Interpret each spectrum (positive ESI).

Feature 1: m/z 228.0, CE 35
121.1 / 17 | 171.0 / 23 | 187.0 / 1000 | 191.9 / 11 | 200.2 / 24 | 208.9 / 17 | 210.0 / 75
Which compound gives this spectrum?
Likely inorganic or metal-containing ion. The spectrum may be mixed. Retention 25.5 min.

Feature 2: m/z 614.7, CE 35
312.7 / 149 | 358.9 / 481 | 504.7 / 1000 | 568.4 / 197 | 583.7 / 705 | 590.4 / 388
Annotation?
Likely inorganic or metal-containing ion. Retention 24.8 min.

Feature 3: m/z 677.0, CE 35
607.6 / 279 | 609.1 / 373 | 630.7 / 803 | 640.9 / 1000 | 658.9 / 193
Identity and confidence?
Likely inorganic or metal-containing ion. Retention 23.2 min.

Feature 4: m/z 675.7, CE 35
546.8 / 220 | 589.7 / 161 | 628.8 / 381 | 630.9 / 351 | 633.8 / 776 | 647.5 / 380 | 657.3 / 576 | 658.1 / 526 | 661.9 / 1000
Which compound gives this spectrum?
Likely inorganic or metal-containing ion. Retention 24.8 min.

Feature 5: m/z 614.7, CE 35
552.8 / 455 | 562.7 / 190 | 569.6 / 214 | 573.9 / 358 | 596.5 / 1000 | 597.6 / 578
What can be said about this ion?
Likely inorganic or metal-containing ion. Retention 24.4 min.

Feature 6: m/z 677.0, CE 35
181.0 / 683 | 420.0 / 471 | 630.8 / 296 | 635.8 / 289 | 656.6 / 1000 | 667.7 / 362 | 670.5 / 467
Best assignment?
Likely inorganic or metal-containing ion. Retention 23.8 min.

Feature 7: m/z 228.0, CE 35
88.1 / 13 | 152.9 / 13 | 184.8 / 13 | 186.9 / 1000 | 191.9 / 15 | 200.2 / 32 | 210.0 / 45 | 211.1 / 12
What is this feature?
Likely inorganic or metal-containing ion. Retention 25.0 min.

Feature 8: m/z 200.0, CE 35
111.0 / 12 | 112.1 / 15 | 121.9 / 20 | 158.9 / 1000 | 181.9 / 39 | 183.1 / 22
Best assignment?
Likely inorganic or metal-containing ion. Retention 25.4 min.

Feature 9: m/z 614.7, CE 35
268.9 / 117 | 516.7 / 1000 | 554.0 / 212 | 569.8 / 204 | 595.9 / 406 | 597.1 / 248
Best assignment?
Likely inorganic or metal-containing ion. Retention 24.0 min.

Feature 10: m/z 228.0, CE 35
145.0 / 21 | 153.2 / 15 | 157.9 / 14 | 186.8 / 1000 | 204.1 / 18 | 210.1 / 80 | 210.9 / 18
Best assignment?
Likely inorganic or metal-containing ion. Retention 26.0 min.

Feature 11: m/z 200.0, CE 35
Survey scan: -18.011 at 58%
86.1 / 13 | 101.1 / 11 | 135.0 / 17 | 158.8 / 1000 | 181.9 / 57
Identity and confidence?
Likely inorganic or metal-containing ion. Retention 24.5 min.

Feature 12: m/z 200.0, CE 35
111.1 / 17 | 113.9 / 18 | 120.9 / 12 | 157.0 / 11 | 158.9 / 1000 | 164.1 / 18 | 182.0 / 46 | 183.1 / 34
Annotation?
Likely inorganic or metal-containing ion. Retention 25.4 min.

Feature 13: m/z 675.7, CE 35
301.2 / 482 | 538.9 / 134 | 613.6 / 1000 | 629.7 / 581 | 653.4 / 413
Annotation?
Likely inorganic or metal-containing ion. Retention 24.2 min.

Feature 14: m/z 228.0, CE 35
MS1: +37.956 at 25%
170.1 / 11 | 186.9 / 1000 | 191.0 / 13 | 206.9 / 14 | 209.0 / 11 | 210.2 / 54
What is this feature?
Likely inorganic or metal-containing ion. Retention 24.5 min.

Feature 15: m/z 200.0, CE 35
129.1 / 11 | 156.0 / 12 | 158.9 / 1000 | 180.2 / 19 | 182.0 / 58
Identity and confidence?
Likely inorganic or metal-containing ion. Retention 24.6 min.

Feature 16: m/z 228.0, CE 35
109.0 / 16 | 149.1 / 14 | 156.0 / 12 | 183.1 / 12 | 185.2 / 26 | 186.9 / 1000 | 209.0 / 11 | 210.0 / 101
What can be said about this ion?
Likely inorganic or metal-containing ion. Retention 23.5 min.

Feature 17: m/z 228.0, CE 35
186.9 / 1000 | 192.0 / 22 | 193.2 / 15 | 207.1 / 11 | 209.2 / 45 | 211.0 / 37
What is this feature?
Likely inorganic or metal-containing ion. Retention 24.0 min.

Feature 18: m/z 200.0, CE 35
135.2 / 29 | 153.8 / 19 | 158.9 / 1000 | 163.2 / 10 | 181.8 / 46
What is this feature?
Likely inorganic or metal-containing ion. The spectrum may be mixed. Retention 24.1 min.

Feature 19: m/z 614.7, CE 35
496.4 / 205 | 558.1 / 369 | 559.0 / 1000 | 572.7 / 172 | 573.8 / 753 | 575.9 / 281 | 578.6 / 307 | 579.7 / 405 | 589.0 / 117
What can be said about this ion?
Likely inorganic or metal-containing ion. Retention 23.9 min.

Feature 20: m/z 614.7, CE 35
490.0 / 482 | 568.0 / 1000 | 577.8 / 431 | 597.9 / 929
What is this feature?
Likely inorganic or metal-containing ion. Retention 23.5 min.

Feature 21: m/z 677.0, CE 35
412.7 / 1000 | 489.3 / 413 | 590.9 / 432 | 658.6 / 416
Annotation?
Likely inorganic or metal-containing ion. Retention 24.7 min.

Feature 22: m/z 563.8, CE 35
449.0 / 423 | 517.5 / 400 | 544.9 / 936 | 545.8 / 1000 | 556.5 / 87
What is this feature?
Likely inorganic or metal-containing ion. Retention 24.6 min.

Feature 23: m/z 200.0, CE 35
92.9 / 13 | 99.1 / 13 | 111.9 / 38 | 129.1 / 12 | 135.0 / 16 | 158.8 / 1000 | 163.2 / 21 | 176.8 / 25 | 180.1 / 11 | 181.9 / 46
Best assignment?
Likely inorganic or metal-containing ion. Retention 23.2 min.

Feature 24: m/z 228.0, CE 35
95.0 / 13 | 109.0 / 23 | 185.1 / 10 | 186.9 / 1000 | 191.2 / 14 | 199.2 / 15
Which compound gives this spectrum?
Likely inorganic or metal-containing ion. Retention 25.9 min.

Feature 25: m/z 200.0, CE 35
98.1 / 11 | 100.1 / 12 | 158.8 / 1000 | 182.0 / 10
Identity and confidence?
Likely inorganic or metal-containing ion. Retention 25.0 min.

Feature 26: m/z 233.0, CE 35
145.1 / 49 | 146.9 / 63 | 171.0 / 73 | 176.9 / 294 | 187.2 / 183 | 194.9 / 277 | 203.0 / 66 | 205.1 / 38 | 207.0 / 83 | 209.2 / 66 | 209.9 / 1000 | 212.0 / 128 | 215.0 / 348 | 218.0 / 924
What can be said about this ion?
Likely inorganic or metal-containing ion. Retention 25.1 min.

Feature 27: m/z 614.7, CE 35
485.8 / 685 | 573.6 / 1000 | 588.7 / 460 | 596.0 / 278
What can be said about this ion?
Likely inorganic or metal-containing ion. Retention 25.5 min.

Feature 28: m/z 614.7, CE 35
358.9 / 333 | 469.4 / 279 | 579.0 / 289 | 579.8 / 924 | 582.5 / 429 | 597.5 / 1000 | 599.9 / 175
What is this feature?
Likely inorganic or metal-containing ion. Retention 25.9 min.

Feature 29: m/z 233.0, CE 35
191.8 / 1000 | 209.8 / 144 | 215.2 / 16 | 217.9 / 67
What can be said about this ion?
Likely inorganic or metal-containing ion. Retention 24.3 min.

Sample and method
Acquired on: LTQ-FT (Thermo Fisher Scientific)
This injection: blank injection
Data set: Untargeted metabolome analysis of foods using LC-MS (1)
